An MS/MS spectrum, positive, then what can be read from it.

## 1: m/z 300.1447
300.144=100[C14H22NO6+ precursor] 106.065=19[C7H8N+ (loss of C7H14O6)] 282.134=2[C14H20NO5+ (loss of H2O)] 259.064=2 283.175=2
93.058=2 89.060=1[C4H9O2+] 118.125=1 139.143=1 160.109=1
Interpretation: Ion formula probably C14H22NO6+. A better scan would help confirm this. (p = 0.80). Eluted at 1445 s.
Possible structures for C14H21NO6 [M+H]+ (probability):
- 0.09 2-amino-4-[2-[2-(2-methoxyethoxy)ethoxy]ethoxy]benzoic acid, COCCOCCOCCOc1ccc(C(=O)O)c(N)c1
- 0.04 CC(=O)OC1C(C)OC(CCC#N)C(CO)C1OC(C)=O
- 0.03 COC(=O)C1CN2CC3OC(C)(C)OC3C2C1C(=O)OC
- 0.84 something else

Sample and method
Source: Homo sapiens
MS platform: Q-Exactive MS
Study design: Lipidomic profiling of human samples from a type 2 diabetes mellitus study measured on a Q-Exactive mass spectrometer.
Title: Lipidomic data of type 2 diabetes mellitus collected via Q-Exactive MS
